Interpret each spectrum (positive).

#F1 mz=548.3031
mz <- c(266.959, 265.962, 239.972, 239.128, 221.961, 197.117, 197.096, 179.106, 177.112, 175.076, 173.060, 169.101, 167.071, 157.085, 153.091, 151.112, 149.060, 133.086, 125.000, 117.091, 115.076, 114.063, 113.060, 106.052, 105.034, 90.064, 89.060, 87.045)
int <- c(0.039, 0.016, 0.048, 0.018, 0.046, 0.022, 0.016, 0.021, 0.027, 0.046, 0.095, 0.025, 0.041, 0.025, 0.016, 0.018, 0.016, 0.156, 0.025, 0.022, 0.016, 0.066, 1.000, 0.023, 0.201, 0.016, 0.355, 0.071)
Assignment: Small ions: 113.060 C6H9O2+, 89.060 C4H9O2+, 87.045 C4H7O2+. Commonly read as 89.060 (polyethylene glycol unit), though other structures fit. RT = 18.6 min

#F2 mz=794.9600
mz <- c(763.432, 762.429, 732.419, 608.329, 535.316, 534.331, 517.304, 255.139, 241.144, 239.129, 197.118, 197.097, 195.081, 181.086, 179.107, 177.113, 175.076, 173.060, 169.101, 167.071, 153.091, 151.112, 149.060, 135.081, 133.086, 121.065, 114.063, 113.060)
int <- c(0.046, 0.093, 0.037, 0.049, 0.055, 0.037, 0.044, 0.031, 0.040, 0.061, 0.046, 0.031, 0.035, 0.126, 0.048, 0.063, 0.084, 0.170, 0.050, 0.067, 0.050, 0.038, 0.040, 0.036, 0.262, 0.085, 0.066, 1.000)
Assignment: Small ions: 121.065 C8H9O+, 113.060 C6H9O2+. RT = 18.7 min

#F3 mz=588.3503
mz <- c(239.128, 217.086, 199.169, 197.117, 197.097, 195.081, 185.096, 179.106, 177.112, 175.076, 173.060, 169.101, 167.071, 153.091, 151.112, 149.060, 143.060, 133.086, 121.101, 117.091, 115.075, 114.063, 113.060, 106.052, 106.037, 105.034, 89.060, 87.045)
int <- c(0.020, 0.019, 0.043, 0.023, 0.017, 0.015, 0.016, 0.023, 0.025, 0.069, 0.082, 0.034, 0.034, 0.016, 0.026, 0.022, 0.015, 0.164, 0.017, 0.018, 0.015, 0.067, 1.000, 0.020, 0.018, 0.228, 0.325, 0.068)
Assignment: Small ions: 113.060 C6H9O2+, 89.060 C4H9O2+, 87.045 C4H7O2+. Commonly read as 89.060 (polyethylene glycol unit), though other structures fit. RT = 18.6 min

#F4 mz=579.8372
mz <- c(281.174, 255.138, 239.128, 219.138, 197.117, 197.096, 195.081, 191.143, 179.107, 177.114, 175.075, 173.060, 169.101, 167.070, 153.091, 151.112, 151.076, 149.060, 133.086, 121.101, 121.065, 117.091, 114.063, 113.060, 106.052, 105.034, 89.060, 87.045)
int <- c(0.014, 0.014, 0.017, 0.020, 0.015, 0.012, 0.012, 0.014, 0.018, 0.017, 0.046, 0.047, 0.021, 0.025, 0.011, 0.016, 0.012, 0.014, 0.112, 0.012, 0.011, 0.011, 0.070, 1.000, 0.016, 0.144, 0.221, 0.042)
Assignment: Small ions: 113.060 C6H9O2+, 89.060 C4H9O2+. Commonly read as 89.060 (polyethylene glycol unit), though other structures fit. RT = 18.6 min

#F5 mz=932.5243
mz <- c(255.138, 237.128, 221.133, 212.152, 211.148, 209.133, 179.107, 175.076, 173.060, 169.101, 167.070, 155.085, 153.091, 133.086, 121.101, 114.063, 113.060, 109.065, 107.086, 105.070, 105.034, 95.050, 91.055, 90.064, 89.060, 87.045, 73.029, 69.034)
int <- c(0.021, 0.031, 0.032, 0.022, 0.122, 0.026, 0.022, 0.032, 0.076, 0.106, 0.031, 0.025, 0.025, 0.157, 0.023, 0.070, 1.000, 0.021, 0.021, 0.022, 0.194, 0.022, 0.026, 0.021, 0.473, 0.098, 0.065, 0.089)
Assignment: Small ions: 113.060 C6H9O2+, 89.060 C4H9O2+, 87.045 C4H7O2+, 73.029 C3H5O2+, 69.034 C4H5O+. Commonly read as 89.060 (polyethylene glycol unit), though other structures fit. RT = 18.6 min

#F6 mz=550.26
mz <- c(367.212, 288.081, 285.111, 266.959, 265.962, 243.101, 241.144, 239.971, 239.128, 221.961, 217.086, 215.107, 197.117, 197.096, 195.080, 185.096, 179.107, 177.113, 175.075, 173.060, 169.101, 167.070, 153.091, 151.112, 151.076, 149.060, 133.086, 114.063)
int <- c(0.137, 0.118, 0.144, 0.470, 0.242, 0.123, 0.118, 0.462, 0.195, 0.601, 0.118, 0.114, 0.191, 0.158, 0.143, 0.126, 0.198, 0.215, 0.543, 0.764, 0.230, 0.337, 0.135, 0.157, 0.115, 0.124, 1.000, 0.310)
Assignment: Unknown. RT = 18.5 min

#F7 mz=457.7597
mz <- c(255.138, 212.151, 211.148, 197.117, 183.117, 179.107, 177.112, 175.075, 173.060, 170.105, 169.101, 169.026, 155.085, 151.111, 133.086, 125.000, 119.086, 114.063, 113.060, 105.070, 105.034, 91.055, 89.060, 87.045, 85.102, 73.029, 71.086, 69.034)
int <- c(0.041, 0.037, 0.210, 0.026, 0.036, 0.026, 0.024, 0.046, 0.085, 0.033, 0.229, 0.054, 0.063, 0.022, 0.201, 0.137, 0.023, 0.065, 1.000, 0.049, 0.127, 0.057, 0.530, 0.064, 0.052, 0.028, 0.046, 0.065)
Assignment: Small ions: 113.060 C6H9O2+, 91.055 C7H7+, 89.060 C4H9O2+, 87.045 C4H7O2+, 85.102 C6H13+, 69.034 C4H5O+. Commonly read as 89.060 (polyethylene glycol unit), though other structures fit. RT = 18.6 min

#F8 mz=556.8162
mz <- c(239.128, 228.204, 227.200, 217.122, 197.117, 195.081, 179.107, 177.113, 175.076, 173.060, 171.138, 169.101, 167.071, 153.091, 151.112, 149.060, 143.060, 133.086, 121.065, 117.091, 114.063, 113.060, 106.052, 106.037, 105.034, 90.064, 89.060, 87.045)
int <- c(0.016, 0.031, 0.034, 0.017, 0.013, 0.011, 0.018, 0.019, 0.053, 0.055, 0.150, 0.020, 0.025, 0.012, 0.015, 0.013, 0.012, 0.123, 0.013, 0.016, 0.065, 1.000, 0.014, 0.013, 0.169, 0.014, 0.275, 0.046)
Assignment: Small ions: 113.060 C6H9O2+, 89.060 C4H9O2+. Commonly read as 89.060 (polyethylene glycol unit), though other structures fit. RT = 18.6 min

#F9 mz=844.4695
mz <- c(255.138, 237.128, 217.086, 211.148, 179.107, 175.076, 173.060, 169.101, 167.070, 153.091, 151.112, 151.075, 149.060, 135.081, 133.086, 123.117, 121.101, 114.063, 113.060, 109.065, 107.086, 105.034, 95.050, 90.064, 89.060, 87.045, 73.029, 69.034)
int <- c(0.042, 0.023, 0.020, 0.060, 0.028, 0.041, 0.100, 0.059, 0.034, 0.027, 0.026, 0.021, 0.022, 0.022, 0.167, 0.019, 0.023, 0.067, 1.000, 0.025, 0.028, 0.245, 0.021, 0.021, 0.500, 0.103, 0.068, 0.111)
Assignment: Small ions: 113.060 C6H9O2+, 89.060 C4H9O2+, 87.045 C4H7O2+, 73.029 C3H5O2+, 69.034 C4H5O+. Commonly read as 89.060 (polyethylene glycol unit), though other structures fit. RT = 18.5 min

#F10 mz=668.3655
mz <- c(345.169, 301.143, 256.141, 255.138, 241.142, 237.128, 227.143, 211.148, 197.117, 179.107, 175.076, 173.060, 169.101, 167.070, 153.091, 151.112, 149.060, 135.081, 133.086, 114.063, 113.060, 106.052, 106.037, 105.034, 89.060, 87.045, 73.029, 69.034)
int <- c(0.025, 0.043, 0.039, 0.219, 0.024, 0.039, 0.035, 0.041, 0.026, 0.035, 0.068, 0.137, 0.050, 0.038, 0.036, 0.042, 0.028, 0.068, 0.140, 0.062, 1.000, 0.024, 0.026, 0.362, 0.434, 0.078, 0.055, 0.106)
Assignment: Small ions: 113.060 C6H9O2+, 89.060 C4H9O2+, 87.045 C4H7O2+, 73.029 C3H5O2+, 69.034 C4H5O+. Commonly read as 89.060 (polyethylene glycol unit), though other structures fit. RT = 18.5 min

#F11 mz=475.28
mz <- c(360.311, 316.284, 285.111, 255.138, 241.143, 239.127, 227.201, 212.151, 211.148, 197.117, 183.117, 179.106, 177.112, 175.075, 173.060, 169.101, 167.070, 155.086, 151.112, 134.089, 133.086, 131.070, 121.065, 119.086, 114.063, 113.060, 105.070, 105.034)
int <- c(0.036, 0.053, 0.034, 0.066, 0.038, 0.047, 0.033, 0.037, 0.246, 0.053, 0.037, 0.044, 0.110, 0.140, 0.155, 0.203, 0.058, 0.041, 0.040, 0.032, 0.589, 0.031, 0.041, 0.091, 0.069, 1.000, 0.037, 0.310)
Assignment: Small ions: 119.086 C9H11+, 113.060 C6H9O2+. RT = 18.6 min

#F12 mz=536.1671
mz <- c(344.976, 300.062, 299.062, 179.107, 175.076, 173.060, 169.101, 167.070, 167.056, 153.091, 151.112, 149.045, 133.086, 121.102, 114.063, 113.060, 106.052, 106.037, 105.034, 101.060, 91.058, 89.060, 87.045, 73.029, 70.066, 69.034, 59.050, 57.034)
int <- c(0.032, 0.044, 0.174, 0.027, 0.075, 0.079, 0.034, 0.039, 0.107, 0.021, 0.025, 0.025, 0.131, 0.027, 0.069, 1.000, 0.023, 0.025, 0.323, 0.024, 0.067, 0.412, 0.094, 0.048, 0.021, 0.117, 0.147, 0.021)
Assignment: Small ions: 113.060 C6H9O2+, 89.060 C4H9O2+, 87.045 C4H7O2+, 69.034 C4H5O+, 59.050 C3H7O+. Commonly read as 89.060 (polyethylene glycol unit), though other structures fit. RT = 18.6 min

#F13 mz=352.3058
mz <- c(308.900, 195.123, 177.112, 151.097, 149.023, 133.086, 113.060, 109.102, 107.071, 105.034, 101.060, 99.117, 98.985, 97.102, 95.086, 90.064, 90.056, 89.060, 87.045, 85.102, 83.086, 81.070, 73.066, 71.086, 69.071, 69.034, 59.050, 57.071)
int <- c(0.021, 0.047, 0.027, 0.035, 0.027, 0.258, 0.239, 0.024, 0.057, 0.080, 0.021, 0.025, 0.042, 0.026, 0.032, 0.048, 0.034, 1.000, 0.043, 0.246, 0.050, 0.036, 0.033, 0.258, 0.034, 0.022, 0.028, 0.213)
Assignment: Small ions: 113.060 C6H9O2+, 107.071 C4H11O3+, 89.060 C4H9O2+, 85.102 C6H13+, 71.086 C5H11+, 57.071 C4H9+. Commonly read as 89.060 (polyethylene glycol unit), though other structures fit. RT = 18.5 min

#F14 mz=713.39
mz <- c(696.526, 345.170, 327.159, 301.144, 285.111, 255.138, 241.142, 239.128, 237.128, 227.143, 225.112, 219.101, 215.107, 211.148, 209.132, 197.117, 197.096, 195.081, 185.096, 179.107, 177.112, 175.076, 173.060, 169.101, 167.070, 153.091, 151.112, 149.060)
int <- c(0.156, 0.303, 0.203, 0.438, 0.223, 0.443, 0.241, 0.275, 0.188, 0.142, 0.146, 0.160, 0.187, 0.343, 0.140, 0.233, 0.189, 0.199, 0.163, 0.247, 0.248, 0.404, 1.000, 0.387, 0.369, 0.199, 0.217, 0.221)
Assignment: No confident match or formula. RT = 18.6 min

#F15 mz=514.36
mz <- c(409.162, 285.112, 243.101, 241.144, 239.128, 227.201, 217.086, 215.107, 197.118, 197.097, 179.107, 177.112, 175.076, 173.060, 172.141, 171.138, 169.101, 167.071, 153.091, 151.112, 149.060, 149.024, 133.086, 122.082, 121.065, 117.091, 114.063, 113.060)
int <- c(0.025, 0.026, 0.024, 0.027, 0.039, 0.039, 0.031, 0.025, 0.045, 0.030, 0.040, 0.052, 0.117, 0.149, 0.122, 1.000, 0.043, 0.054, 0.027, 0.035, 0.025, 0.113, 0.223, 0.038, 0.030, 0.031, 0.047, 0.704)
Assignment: Small ions: 113.060 C6H9O2+. RT = 18.6 min

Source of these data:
Organism: Theonella swinhoei
Instrument: Q Exactive
Preparation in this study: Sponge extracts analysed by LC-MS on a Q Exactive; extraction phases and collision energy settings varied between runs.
Study: Theonella swinhoei (white chemotype)
MassIVE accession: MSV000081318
